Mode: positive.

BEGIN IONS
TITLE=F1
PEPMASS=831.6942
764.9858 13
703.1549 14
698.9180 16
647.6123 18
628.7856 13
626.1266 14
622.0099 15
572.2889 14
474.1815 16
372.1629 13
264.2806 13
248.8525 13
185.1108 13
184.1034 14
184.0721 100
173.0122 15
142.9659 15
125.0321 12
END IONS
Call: A weak lead: SM 42:0;O4, C47H97N2O8P, [M+H-H2O]+. Much of the strong signal is not assigned to this ion. Elutes at 6.6 min.

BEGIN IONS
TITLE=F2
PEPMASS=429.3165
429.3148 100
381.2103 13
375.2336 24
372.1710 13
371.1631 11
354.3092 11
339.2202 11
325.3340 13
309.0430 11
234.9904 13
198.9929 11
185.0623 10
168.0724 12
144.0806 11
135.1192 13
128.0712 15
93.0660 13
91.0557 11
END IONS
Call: By mass alone: 144.0806 C10H10N+. Elutes at 7.7 min.

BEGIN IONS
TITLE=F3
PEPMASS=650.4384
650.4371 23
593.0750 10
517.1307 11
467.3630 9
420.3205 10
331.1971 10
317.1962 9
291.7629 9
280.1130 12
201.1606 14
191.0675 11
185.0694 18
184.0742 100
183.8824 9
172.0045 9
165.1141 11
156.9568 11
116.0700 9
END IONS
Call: Probably PC 25:1;O, C33H64NO9P, as [M+H]+. Confidence 0.75. Elutes at 7.8 min.
Peak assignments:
- 116.0700 C5H10NO2+
- 317.1962 C16H29O6+
- 420.3205 C22H47NO4P+
- 467.3630 C28H52O3P+
- 650.4371 C33H65NO9P+ precursor

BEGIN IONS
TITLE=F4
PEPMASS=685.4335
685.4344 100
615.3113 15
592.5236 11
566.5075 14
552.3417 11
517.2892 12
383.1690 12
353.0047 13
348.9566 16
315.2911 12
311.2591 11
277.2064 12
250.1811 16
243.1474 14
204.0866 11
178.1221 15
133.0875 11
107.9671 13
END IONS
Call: The ion is C42H63NaO4P+. This ion alone may not settle the call. Elutes at 8.2 min.

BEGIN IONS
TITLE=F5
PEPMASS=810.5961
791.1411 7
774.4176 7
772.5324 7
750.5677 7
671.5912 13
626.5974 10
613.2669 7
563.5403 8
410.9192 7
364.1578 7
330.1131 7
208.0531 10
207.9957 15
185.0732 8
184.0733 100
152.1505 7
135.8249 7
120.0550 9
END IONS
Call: Probably PC 38:4, C46H84NO8P, as [M+H]+. Confidence 0.75. Elutes at 8.3 min.
Peak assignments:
- 184.0733 C5H15NO4P+
- 563.5403 C37H71O3+

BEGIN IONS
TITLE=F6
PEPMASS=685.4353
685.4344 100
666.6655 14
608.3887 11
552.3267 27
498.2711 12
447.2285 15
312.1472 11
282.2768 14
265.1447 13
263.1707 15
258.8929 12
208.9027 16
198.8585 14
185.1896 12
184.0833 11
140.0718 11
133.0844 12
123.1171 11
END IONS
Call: The ion is C42H63NaO4P+. This ion alone may not settle the call. Elutes at 8.6 min.

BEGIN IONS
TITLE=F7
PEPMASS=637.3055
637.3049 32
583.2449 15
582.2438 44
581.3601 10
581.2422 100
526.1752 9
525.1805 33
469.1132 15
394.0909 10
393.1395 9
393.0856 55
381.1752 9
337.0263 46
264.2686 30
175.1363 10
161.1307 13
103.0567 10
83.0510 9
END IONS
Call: Ion formula probably C23H46N6NaO13+. Confidence 0.69. Elutes at 8.7 min.
Chance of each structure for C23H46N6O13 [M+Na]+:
- Neomycin, NCC1OC(OC2C(CO)OC(OC3C(O)C(N)CC(N)C3OC3OC(CN)C(O)C(O)C3N)C2O)C(N)C(O)C1O (0.10)
- none of these (0.90)
Peak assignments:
- 264.2686 C18H34N+
- 469.1132 C11H22N6NaO13+
- 525.1805 C15H30N6NaO13+
- 581.2422 C19H38N6NaO13+ (C4H8 lost)
- 637.3049 C23H46N6NaO13+ precursor

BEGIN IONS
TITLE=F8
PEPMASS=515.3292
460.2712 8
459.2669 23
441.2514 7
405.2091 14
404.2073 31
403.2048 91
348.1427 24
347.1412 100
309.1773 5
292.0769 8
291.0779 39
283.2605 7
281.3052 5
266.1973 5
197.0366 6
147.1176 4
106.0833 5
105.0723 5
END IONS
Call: Likely formula C31H47O4P ([M+H]+, ion C31H48O4P+). Confidence 0.86. Elutes at 9.6 min.
Chance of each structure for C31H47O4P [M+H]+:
- CC(=O)CP(=O)(Oc1ccc(C(C)(C)C)cc1C(C)(C)C)Oc1ccc(C(C)(C)C)cc1C(C)(C)C (in silico) (0.06)
- CC(C)(C)c1cc2c(c(C(C)(C)C)c1)OP(=O)(O)Oc1c(cc(C(C)(C)C)cc1C(C)(C)C)CCC2 (0.06)
- none of these (0.88)
Peak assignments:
- 147.1176 C11H15+
- 197.0366 C9H10O3P+
- 291.0779 C15H16O4P+
- 347.1412 C19H24O4P+
- 403.2048 C23H32O4P+
- 459.2669 C27H40O4P+ (C4H8 lost)

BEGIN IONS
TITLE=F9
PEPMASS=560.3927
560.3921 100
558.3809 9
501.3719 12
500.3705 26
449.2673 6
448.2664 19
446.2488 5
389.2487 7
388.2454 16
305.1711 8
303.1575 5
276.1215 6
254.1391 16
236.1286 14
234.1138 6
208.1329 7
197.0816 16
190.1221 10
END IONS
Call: Likely formula C31H55NO6 ([M+Na]+, ion C31H55NNaO6+). Confidence 0.82. Elutes at 9.7 min.
Peak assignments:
- 190.1221 C12H16NO+
- 197.0816 C10H13O4+
- 208.1329 C12H18NO2+
- 234.1138 C13H16NO3+
- 236.1286 C13H18NO3+
- 254.1391 C13H20NO4+
- 305.1711 C16H26NaO4+
- 388.2454 C21H35NNaO4+
- 446.2488 C23H37NNaO6+
- 448.2664 C23H39NNaO6+
- 500.3705 C29H51NNaO4+ (C2H4O2 lost)
- 560.3921 C31H55NNaO6+ precursor

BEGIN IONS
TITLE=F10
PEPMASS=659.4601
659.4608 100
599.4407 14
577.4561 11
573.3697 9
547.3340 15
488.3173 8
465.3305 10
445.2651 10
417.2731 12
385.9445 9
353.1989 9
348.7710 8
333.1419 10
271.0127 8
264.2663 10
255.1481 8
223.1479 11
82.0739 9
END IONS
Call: Ion formula probably C36H64N2NaO7+. The call may need more than this one scan. Confidence 0.54. Elutes at 9.7 min.
Peak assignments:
- 223.1479 C17H19+
- 264.2663 C16H35NNa+
- 445.2651 C23H38N2NaO5+
- 547.3340 C28H48N2NaO7+
- 599.4407 C34H60N2NaO5+ (C2H4O2 lost)
- 659.4608 C36H64N2NaO7+ precursor

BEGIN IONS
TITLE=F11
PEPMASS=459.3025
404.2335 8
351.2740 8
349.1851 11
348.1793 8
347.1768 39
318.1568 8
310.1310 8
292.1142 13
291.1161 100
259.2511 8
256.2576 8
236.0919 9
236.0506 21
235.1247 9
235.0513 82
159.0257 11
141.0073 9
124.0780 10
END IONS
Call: Ion formula probably C28H44O3P+. Likely class: Benzene and substituted derivatives. Confidence 0.58. Elutes at 9.9 min.
Peak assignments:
- 235.0513 C12H12O3P+
- 291.1161 C16H20O3P+
- 347.1768 C20H28O3P+

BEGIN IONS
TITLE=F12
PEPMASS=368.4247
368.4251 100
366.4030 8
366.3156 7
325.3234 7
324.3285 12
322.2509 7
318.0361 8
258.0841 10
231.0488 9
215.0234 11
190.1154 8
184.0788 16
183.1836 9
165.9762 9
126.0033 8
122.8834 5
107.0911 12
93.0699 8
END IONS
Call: Ion formula probably C25H54N+. This scan alone may not settle the call. Elutes at 10.0 min.

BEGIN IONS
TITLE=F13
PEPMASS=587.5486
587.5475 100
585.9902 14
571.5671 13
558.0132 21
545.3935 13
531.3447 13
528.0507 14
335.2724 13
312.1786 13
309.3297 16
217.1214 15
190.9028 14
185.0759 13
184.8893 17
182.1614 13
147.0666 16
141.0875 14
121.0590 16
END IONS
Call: Ion formula probably C36H72N2NaO2+. This ion alone may not settle the call. Much of the strong signal is not assigned to this ion. Elutes at 10.3 min.

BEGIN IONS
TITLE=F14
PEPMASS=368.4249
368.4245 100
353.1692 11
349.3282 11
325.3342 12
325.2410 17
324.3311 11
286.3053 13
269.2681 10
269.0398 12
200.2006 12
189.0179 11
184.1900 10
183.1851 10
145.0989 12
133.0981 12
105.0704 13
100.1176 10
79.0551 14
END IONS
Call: Ion formula probably C25H54N+. This scan alone may not settle the call. Much of the strong signal is not assigned to this ion. Elutes at 10.5 min.

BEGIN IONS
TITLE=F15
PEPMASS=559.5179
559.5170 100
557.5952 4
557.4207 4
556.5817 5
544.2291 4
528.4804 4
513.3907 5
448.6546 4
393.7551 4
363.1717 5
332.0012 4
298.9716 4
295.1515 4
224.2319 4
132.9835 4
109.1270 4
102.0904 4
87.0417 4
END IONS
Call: The ion is C34H68N2NaO2+. This ion alone may not settle the call. Elutes at 10.5 min.

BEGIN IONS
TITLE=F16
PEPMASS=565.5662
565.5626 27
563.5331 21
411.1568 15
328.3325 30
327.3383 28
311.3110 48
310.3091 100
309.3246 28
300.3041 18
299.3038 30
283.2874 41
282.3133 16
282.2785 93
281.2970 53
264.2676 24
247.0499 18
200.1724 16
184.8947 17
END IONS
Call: Likely N-[2-(hexadecanoylamino)ethyl]octadecanamide, CCCCCCCCCCCCCCCCCC(=O)NCCNC(=O)CCCCCCCCCCCCCCC or a close isomer (C36H72N2O2, [M+H]+). Likely class: Fatty Acyls. This scan alone may not settle the call. Confidence 0.74. Elutes at 10.9 min.
Chance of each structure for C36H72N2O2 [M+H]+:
- N-[2-(hexadecanoylamino)ethyl]octadecanamide, CCCCCCCCCCCCCCCCCC(=O)NCCNC(=O)CCCCCCCCCCCCCCC (0.74)
- none of these (0.26)
Peak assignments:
- 264.2676 C18H34N+
- 281.2970 C18H37N2+
- 282.2785 C18H36NO+
- 282.3133 C19H40N+
- 299.3038 C18H39N2O+
- 309.3246 C20H41N2+
- 310.3091 C20H40NO+
- 327.3383 C20H43N2O+
- 565.5626 C36H73N2O2+ precursor

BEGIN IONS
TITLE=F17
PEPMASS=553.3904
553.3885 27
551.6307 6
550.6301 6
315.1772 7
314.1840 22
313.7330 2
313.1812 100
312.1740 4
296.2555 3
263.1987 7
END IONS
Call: Ion formula probably C30H58NaO5S+. Confidence 0.71. Elutes at 10.9 min.
Chance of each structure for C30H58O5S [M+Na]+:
- Didodecyl 3,3'-sulphinylbispropionate, CCCCCCCCCCCCOC(=O)CC[S+]([O-])CCC(=O)OCCCCCCCCCCCC (0.37)
- none of these (0.63)

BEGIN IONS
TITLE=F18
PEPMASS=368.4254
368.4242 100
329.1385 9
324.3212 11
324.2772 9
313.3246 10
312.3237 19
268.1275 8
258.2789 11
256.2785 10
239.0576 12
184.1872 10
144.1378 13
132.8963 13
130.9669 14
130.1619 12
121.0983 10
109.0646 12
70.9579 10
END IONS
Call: Ion formula probably C25H54N+. This scan alone may not settle the call. Much of the strong signal is not assigned to this ion. Elutes at 11.0 min.

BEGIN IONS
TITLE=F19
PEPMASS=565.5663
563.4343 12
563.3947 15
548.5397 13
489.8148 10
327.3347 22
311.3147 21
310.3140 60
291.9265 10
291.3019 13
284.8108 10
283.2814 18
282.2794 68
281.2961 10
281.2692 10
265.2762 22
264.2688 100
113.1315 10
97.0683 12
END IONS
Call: Ion formula probably C36H73N2O2+. This scan alone may not settle the call. Confidence 0.76. Elutes at 11.2 min.
Chance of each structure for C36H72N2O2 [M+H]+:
- N-[2-(hexadecanoylamino)ethyl]octadecanamide, CCCCCCCCCCCCCCCCCC(=O)NCCNC(=O)CCCCCCCCCCCCCCC (0.23)
- N-[4-(hexadecanoylamino)butyl]hexadecanamide, CCCCCCCCCCCCCCCC(=O)NCCCCNC(=O)CCCCCCCCCCCCCCC (0.09)
- none of these (0.68)
Peak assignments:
- 113.1315 C8H17+
- 264.2688 C18H34N+
- 281.2961 C18H37N2+
- 282.2794 C18H36NO+
- 327.3347 C20H43N2O+
- 548.5397 C36H70NO2+ (NH3 lost)

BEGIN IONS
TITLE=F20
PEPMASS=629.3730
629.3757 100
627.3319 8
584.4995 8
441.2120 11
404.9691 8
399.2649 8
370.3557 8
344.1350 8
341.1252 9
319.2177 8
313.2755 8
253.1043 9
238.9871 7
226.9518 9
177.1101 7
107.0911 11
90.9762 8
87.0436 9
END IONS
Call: Ion formula probably C38H55NaO4P+. This ion alone may not settle the call. Elutes at 11.5 min.

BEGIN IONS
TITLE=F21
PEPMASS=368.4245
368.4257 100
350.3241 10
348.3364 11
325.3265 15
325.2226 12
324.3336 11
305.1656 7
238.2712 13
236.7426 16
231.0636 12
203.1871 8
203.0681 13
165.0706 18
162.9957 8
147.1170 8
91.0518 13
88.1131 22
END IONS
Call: Ion formula probably C25H54N+. This scan alone may not settle the call. Elutes at 12.0 min.

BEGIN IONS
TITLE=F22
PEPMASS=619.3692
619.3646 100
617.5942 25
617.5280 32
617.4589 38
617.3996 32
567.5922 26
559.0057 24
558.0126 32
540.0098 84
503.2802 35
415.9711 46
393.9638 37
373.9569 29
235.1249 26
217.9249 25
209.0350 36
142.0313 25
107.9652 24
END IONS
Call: Unknown. Elutes at 12.1 min.

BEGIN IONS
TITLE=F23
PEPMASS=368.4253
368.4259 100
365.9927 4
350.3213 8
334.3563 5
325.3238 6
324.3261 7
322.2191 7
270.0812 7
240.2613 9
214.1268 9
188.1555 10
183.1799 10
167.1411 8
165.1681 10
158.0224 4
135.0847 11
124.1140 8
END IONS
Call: Ion formula probably C25H54N+. This scan alone may not settle the call. Elutes at 12.6 min.

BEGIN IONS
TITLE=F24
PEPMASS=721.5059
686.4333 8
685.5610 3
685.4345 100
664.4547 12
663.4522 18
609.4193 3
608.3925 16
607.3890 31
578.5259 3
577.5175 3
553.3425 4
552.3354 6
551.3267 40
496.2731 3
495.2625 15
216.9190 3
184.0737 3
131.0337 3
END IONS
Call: Ion formula probably C44H70N2O4P+. This ion alone may not settle the call. Much of the strong signal is not assigned to this ion. Elutes at 12.9 min.

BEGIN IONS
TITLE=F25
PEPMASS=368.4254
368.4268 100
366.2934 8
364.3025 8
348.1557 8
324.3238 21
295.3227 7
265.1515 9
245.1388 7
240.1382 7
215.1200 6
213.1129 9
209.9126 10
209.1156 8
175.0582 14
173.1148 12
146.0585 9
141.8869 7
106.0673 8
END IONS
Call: Ion formula probably C25H54N+. Elutes at 13.1 min.

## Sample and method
Species named by the depositors: Homo sapiens
Mass spectrometer: maXis
Preparation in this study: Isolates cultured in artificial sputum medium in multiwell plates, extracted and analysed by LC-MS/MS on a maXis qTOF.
Medium: artificial sputum medium
Material: culture
Title: CF Strains ASM Media
